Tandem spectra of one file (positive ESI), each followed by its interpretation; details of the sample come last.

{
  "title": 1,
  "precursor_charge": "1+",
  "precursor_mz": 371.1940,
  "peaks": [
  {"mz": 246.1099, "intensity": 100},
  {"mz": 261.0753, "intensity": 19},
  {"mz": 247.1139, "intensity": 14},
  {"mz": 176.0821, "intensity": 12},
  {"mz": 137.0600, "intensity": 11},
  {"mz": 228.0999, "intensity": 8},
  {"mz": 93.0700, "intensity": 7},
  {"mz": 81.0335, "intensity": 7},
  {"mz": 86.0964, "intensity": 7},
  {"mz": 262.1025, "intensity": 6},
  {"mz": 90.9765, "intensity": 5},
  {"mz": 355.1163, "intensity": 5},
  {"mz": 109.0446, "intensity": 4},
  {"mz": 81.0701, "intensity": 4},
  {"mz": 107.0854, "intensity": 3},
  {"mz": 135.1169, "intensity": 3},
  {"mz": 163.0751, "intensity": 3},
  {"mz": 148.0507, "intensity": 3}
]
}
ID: Fragment formulas: 246.1099 C12H17NNaO3+, 228.0999 C12H15NNaO2+, 137.0600 C8H9O2+, 93.0700 C7H9+. Ion formula probably C19H28N2NaO4+. Observed at 3.6 min.

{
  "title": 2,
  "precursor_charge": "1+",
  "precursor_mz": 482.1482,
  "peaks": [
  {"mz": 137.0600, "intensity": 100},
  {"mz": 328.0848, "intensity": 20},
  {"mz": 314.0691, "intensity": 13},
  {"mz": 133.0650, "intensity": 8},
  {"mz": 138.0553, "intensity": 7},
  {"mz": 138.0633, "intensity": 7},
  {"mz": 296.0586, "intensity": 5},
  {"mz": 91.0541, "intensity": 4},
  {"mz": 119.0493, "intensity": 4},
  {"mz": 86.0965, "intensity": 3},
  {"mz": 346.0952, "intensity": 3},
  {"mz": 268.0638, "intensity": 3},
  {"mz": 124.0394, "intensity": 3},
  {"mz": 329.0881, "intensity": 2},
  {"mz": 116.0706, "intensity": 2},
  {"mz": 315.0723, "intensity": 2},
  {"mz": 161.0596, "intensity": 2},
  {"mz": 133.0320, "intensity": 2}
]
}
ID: Small ions: 138.0553 C7H8NO2+, 137.0600 C8H9O2+. Ranked ion formulas (unconfirmed): C22H28NO9S+ (95% of fragment height). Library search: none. Observed at 3.6 min.

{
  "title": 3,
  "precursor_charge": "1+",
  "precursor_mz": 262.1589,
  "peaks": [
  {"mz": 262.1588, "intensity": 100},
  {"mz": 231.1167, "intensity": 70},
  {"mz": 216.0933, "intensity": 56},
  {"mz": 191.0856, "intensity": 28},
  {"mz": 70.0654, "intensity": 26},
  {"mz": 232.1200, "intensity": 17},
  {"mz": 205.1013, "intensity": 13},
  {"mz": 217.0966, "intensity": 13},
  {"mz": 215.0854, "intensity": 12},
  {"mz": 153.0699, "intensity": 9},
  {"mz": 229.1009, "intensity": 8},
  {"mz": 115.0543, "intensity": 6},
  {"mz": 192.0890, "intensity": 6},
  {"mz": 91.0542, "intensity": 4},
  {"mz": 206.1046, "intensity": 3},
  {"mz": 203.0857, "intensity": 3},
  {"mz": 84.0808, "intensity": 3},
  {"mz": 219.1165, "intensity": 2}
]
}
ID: Mass differences fit CH5N to 231.1167. Main product ions: 231.1167 C18H15+, 191.0856 C15H11+. Tentatively Norcyclobenzaprine, CNCCC=C1c2ccccc2C=Cc2ccccc21 or a related isomer (C19H19N, [M+H]+). Likely class: Dibenzocycloheptenes. Observed at 3.6 min.
Possible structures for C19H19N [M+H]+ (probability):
0.48 Norcyclobenzaprine, CNCCC=C1c2ccccc2C=Cc2ccccc21
0.10 CNCCC=C1C=c2ccccc2=Cc2ccccc21
0.06 CNCC=CC12CC(c3ccccc31)c1ccccc12
0.36 not listed

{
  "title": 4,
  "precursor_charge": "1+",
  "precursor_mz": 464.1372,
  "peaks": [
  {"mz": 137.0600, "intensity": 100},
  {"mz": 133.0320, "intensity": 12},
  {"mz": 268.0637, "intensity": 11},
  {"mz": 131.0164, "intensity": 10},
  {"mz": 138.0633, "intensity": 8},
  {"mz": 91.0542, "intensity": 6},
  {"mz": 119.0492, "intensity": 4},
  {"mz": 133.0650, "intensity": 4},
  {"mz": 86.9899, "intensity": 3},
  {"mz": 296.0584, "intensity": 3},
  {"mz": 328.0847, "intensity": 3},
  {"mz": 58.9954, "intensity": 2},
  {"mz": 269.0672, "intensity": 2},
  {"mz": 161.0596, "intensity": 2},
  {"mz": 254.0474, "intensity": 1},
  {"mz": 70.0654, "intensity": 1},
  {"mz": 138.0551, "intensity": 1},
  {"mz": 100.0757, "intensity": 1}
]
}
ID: Small ions: 137.0600 C8H9O2+, 91.0542 C7H7+. Ranked ion formulas (unconfirmed): C22H26NO8S+ (91% of fragment height). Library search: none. Observed at 3.7 min.

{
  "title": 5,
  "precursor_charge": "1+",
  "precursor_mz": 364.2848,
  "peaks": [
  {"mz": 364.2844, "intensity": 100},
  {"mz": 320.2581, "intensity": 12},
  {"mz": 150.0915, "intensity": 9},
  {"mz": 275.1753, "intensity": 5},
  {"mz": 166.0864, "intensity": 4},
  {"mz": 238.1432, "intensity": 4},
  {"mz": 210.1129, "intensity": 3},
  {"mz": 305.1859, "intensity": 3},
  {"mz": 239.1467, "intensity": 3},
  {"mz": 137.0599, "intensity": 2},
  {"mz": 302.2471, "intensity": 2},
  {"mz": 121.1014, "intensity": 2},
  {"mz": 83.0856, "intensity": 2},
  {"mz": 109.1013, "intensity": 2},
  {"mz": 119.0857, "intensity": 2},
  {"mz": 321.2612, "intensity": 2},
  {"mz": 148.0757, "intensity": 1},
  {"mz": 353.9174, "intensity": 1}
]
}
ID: Fragments: 320.2581 C20H34NO2+, 150.0915 C9H12NO+. Ion formula probably C22H38NO3+. Observed at 3.7 min.

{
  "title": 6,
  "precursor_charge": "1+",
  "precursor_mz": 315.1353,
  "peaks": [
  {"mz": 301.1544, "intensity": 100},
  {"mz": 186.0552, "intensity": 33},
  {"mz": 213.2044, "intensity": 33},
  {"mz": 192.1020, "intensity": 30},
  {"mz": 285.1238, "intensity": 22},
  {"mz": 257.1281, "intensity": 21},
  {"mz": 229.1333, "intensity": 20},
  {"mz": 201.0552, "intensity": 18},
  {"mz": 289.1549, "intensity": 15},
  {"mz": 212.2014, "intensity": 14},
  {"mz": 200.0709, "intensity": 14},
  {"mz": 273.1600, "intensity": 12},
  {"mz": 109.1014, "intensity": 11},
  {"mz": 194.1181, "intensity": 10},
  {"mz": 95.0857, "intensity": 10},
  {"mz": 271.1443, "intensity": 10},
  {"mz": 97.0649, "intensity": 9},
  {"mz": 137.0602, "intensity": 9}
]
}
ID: Small ions: 137.0602 C8H9O2+, 109.1014 C8H13+, 97.0649 C6H9O+, 95.0857 C7H11+. No formula scored well. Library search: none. Observed at 3.7 min.

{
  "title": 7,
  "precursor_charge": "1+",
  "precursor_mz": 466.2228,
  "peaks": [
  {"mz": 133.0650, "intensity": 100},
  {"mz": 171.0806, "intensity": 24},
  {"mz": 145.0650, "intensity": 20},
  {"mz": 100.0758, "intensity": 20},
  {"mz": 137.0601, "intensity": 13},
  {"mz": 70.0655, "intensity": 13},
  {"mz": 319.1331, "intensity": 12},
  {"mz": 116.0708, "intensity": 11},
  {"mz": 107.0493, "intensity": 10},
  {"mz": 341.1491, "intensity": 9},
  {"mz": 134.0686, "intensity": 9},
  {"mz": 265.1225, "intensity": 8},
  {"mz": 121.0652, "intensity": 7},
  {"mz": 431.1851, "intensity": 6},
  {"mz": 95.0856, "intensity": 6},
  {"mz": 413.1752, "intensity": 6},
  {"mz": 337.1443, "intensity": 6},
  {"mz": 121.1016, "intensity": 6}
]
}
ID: Fragment formulas: 171.0806 C12H11O+, 145.0650 C10H9O+, 133.0650 C9H9O+. Ion formula probably C27H32NO6+. Observed at 3.7 min.

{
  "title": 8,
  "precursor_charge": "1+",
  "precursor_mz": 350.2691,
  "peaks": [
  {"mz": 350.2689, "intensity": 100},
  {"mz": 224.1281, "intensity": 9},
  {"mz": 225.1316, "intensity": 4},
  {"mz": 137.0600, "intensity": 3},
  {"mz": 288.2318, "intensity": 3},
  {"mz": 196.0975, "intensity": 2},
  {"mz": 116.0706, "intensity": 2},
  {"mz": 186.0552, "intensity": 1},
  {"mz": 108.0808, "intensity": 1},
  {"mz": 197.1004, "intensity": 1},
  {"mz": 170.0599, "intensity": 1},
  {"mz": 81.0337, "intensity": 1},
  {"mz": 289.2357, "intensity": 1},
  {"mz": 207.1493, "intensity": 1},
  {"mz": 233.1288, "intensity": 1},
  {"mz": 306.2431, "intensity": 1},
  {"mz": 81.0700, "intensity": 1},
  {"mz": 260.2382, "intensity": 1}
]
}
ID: Fragments: 224.1281 C12H18NO3+, 137.0600 C8H9O2+. Ion formula probably C21H36NO3+. Observed at 3.8 min.

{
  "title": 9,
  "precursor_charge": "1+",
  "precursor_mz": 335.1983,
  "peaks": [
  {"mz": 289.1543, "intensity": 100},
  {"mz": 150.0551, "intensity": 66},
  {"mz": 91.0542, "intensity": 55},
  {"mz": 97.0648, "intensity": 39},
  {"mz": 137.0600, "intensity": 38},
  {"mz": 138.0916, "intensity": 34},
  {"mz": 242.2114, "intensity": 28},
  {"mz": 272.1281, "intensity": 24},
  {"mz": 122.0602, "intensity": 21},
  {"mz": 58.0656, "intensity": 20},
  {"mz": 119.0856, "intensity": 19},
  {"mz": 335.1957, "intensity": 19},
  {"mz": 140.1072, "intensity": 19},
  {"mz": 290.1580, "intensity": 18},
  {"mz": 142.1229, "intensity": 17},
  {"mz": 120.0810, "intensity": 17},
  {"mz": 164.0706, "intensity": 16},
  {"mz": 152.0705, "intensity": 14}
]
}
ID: Small ions: 140.1072 C8H14NO+, 138.0916 C8H12NO+, 137.0600 C8H9O2+, 122.0602 C7H8NO+, 119.0856 C9H11+, 97.0648 C6H9O+, 91.0542 C7H7+, 58.0656 C3H8N+. Possible markers: 91.0542 (benzyl or tropylium). No formula scored well. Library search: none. Observed at 3.8 min.

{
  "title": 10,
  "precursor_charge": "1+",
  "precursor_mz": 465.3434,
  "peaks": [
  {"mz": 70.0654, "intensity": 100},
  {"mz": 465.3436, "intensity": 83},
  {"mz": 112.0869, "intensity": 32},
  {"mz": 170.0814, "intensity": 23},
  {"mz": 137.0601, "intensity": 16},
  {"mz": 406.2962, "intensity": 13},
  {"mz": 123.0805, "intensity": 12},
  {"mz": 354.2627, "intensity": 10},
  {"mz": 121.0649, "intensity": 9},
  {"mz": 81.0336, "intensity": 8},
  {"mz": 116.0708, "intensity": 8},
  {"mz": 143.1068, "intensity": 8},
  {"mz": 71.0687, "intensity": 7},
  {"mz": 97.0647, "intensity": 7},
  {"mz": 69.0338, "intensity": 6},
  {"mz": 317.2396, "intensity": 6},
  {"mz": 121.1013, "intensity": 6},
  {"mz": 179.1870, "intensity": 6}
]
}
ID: Ranked ion formulas (unconfirmed): C25H45N4O4+ (82% of fragment height). If right, neutral C25H44N4O4, [M+H]+. Assuming C25H45N4O4+: fragments: 170.0814 C8H12NO3+, 112.0869 C5H10N3+, 70.0654 C4H8N+. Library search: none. Observed at 3.8 min.

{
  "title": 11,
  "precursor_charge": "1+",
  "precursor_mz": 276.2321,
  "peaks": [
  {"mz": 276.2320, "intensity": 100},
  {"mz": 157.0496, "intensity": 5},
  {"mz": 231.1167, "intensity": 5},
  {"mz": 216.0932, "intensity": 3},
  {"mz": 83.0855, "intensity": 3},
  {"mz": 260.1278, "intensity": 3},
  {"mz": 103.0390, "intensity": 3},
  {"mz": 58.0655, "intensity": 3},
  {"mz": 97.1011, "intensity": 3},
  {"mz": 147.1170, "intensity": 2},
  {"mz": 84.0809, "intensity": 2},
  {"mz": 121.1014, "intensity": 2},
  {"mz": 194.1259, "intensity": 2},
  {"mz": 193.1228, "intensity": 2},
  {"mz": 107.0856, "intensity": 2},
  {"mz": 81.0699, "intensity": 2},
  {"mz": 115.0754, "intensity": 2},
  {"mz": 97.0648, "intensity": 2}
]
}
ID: Ion formula probably C18H30NO+. This spectrum alone may not be enough to confirm it. Observed at 3.8 min.

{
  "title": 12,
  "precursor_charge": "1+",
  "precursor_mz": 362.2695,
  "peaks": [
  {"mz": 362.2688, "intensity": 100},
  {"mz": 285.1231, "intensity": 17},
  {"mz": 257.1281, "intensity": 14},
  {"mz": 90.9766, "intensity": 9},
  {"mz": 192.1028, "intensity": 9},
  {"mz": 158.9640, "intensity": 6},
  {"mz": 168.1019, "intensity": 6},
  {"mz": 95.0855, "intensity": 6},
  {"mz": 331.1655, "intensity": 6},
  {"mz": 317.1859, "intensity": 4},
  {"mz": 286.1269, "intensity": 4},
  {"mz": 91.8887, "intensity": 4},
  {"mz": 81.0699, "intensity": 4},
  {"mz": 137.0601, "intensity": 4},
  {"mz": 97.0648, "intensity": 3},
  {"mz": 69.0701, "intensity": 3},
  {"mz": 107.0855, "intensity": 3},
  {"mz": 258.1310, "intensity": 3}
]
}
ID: Small ions: 137.0601 C8H9O2+, 107.0855 C8H11+, 97.0648 C6H9O+, 95.0855 C7H11+, 81.0699 C6H9+, 69.0701 C5H9+. No formula scored well. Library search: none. Observed at 3.9 min.

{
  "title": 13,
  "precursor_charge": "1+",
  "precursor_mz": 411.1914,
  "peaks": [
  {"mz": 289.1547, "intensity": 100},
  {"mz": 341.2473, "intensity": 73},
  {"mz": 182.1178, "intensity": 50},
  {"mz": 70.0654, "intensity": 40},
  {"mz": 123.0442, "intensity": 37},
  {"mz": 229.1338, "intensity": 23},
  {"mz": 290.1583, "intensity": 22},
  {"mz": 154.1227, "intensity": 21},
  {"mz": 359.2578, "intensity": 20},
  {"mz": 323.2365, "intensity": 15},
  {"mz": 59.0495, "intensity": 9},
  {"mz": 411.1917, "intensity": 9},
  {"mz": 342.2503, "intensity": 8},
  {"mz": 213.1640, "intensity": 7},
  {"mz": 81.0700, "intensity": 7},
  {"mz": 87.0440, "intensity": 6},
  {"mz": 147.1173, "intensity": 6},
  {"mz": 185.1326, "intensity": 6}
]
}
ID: Ion formula probably C23H27N2O5+. Observed at 4.0 min.

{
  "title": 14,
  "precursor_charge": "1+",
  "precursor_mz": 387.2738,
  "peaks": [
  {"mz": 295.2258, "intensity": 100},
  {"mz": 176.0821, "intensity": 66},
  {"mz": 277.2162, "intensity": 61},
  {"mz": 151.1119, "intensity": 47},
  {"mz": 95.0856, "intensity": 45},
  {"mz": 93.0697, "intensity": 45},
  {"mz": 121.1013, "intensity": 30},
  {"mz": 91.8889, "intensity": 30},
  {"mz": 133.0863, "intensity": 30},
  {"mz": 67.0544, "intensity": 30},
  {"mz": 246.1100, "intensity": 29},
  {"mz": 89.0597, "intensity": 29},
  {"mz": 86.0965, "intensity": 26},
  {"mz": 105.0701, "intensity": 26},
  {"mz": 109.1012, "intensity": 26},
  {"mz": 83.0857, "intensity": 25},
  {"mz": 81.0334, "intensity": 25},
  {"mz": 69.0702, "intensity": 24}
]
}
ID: Small ions: 151.1119 C10H15O+, 133.0863 C6H13O3+, 121.1013 C9H13+, 95.0856 C7H11+, 93.0697 C7H9+, 89.0597 C4H9O2+, 86.0965 C5H12N+, 67.0544 C5H7+. Possible markers: 133.0863 (polyethylene glycol unit), 89.0597 (polyethylene glycol unit), 86.0965 (leucine or isoleucine immonium). No formula scored well. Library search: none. Observed at 4.0 min.

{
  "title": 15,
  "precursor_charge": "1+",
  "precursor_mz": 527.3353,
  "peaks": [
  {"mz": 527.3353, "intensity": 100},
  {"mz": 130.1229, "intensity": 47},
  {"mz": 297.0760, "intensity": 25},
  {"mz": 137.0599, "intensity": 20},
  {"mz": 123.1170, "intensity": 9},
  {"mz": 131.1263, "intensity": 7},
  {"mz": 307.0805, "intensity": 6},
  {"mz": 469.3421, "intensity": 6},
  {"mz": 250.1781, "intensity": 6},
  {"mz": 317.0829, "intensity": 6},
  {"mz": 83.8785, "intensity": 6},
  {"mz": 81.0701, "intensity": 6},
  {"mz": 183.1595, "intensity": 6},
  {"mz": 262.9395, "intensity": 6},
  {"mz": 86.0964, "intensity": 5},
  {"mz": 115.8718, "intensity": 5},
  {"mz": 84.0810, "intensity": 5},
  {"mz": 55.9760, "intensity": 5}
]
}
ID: Small ions: 130.1229 C7H16NO+, 123.1170 C9H15+, 86.0964 C5H12N+, 84.0810 C5H10N+, 81.0701 C6H9+. No formula scored well. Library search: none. Observed at 4.0 min.

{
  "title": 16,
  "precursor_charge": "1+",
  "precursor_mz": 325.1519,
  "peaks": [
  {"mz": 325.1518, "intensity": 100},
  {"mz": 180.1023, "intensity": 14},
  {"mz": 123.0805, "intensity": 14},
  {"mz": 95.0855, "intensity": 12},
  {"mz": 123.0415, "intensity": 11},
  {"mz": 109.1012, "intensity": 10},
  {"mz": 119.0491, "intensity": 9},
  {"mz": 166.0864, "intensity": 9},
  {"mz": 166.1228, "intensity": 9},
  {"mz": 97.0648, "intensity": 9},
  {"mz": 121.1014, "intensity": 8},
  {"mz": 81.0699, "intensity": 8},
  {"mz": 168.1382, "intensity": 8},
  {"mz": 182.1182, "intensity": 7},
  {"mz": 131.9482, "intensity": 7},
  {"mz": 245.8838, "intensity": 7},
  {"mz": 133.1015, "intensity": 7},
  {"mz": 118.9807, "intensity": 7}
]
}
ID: Ion C17H22N2NaO3+, likely [M+Na]+ of C17H22N2O3; structure open. Another ion of the same compound would help confirm this. Observed at 4.0 min.

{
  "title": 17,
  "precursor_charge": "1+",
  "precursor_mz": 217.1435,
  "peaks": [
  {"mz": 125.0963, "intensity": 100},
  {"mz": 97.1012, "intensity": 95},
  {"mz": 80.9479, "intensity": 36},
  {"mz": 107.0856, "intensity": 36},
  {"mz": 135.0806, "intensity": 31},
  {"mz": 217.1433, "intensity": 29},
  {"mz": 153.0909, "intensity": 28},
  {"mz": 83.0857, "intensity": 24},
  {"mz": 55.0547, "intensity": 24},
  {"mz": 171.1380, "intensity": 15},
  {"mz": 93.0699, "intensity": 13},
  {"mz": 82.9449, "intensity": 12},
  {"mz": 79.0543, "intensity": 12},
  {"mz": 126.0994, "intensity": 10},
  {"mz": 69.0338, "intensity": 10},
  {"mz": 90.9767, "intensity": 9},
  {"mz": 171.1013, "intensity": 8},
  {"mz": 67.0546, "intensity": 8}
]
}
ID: Mass differences fit CH2O2 to 171.1380. Fragments: 135.0806 C9H11O+, 125.0963 C8H13O+, 107.0856 C8H11+, 97.1012 C7H13+. [M+H]+ of C11H20O4; best candidate, uncertain: azelaic acid monoethyl ester, CCOC(=O)CCCCCCCC(=O)O. Observed at 4.1 min.
Possible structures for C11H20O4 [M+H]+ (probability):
0.52 azelaic acid monoethyl ester, CCOC(=O)CCCCCCCC(=O)O
0.03 Undecanedioic acid, O=C(O)CCCCCCCCCC(=O)O
0.45 not listed

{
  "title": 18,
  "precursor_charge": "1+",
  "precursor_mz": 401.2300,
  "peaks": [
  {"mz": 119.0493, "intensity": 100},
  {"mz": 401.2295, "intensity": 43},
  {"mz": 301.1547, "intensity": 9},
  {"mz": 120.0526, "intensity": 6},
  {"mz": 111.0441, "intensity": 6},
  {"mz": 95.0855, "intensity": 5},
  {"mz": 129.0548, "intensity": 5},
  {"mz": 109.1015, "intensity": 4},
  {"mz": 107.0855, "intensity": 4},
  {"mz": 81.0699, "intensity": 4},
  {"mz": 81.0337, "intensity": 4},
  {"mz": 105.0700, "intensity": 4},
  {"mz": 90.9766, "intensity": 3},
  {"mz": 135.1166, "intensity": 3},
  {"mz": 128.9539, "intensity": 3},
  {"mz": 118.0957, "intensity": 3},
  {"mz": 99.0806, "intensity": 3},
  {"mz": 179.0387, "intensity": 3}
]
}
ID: Ion formula probably C22H34NaO5+. This spectrum alone may not be enough to confirm it. Observed at 4.1 min.

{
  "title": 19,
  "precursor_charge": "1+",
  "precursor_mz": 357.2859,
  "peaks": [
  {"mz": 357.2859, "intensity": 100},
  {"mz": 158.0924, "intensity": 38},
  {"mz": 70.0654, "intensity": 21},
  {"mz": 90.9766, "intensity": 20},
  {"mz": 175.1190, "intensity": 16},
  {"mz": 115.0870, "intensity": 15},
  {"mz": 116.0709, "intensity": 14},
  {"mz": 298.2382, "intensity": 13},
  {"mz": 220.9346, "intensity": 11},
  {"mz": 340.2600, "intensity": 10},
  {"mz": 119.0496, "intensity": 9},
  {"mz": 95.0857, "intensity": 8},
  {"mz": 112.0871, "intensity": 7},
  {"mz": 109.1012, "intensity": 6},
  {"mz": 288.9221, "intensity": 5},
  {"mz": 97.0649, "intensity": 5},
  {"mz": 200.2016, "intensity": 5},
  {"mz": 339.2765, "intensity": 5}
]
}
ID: Mass differences fit NH3 to 340.2600, H2O to 339.2765. Peaks explained: 175.1190 C6H15N4O2+, 158.0924 C6H12N3O2+, 115.0870 C5H11N2O+, 70.0654 C4H8N+. Tentatively Arg-C12:0, CCCCCCCCCCCC(=O)NC(CCCNC(=N)N)C(=O)O or a related isomer (C18H36N4O3, [M+H]+). Likely class: Carboxylic acids and derivatives. Observed at 4.1 min.
Possible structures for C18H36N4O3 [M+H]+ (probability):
0.62 Arg-C12:0, CCCCCCCCCCCC(=O)NC(CCCNC(=N)N)C(=O)O
0.03 CCCCCCCCCCCC(=O)NC(=N)NCCCC(N)C(=O)O (in silico)
0.35 not listed

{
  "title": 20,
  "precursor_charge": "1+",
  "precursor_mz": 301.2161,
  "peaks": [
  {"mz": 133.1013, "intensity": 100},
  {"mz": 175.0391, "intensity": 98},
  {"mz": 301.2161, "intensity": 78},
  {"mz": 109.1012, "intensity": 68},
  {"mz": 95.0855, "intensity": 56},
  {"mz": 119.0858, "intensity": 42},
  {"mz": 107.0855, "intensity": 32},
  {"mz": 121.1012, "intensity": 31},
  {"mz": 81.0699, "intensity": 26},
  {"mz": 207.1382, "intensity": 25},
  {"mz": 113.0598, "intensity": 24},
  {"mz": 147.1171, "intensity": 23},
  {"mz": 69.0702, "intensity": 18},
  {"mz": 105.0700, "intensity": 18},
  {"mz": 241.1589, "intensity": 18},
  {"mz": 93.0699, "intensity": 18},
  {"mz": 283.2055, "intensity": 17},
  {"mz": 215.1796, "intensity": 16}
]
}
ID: Mass differences fit H2O to 283.2055. Small ions: 133.1013 C10H13+, 121.1012 C9H13+, 119.0858 C9H11+, 113.0598 C6H9O2+, 109.1012 C8H13+, 107.0855 C8H11+, 95.0855 C7H11+, 81.0699 C6H9+. No formula scored well. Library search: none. Observed at 4.2 min.

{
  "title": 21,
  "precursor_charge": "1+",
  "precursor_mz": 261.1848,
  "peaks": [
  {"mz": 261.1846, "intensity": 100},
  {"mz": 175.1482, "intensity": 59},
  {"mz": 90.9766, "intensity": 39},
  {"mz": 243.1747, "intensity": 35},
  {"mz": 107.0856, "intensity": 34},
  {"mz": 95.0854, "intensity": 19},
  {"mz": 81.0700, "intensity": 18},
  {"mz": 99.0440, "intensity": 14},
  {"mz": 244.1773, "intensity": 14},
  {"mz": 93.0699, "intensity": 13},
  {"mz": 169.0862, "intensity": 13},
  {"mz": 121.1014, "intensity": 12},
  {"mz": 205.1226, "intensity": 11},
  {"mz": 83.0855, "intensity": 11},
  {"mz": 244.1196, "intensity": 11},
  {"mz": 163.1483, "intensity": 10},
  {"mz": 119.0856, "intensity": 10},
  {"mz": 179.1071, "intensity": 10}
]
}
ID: Mass differences fit H2O to 243.1747, C4H8 to 205.1226. Main product ions: 243.1747 C17H23O+, 175.1482 C13H19+. Ion C17H25O2+, likely [M+H]+ of C17H24O2; structure open. Observed at 4.2 min.
Possible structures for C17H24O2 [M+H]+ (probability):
0.10 C=C1CCCC2(C)CC3OC(=O)C4(CC4C)C3CC12
0.04 CC1CCC2C(C=CC(C)C2C=CC=CC(=O)O)C1 (in silico)
0.86 not listed

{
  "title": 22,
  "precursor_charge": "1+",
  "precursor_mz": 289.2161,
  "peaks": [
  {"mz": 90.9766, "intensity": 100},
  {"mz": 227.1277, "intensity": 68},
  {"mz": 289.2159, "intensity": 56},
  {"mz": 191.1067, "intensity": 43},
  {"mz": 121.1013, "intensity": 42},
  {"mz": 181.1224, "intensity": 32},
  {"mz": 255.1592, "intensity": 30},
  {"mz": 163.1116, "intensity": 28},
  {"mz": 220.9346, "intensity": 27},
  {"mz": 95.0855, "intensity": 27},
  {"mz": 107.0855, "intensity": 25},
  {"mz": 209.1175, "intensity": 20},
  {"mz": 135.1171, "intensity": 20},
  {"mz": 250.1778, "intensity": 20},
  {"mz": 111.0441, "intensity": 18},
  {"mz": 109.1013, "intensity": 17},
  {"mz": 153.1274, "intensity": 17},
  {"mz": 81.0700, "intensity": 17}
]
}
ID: Main product ions: 191.1067 C12H15O2+, 181.1224 C11H17O2+, 121.1013 C9H13+. The ion is C19H29O2+. Observed at 4.2 min.

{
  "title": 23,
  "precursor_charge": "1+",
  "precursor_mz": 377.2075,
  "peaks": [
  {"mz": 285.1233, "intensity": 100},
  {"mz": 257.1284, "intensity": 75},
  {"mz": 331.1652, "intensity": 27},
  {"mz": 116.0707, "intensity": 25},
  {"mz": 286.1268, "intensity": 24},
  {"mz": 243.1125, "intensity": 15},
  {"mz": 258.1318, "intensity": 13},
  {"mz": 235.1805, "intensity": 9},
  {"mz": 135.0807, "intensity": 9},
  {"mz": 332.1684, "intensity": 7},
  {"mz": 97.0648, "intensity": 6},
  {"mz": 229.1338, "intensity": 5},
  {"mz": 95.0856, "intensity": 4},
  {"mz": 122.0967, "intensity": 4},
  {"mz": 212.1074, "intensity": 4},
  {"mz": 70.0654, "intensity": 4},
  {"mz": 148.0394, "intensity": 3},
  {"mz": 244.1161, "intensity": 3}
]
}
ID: Mass differences fit C2H6O to 331.1652. Small ions: 135.0807 C9H11O+, 116.0707 C5H10NO2+, 97.0648 C6H9O+. No formula scored well. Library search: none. Observed at 4.2 min.

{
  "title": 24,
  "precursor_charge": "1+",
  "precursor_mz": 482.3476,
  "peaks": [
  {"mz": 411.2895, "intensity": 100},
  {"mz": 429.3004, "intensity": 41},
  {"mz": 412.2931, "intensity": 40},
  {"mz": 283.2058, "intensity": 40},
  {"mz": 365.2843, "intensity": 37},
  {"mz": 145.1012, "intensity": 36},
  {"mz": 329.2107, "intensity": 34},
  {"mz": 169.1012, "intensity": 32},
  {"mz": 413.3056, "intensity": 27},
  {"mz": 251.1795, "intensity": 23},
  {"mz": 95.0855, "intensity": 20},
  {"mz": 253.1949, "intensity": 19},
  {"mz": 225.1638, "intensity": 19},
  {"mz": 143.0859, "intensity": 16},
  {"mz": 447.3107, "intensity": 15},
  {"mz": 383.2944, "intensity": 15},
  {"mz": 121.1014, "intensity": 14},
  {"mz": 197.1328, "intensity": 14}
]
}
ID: Mass differences fit H2O + NH3 to 447.3107. Ion C27H48NO6+, likely [M+NH4]+ of C27H44O6; structure open. Likely class: Steroids and steroid derivatives. A better scan would help confirm this. Observed at 4.2 min.

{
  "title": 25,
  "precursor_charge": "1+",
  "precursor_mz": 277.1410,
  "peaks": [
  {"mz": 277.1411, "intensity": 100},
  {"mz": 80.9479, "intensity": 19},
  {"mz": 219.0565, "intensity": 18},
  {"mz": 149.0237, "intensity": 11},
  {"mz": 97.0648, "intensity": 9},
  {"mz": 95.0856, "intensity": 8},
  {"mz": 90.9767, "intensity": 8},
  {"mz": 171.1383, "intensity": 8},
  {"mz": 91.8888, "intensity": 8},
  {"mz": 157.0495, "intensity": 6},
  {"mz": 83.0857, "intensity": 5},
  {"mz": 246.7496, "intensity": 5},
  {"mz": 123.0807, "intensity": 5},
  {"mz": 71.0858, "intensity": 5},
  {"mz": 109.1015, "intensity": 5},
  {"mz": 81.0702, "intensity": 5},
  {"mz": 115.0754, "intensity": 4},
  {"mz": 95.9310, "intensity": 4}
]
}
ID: The ion is C14H22NaO4+. Another ion of the same compound would help confirm this. Observed at 4.3 min.

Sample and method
Organism: Homo sapiens
Acquired on: Q Exactive
Clinical group: schizophrenia
Material: stool
Method: positive mode, Q Exactive
Study: Schizophrenia and aging study
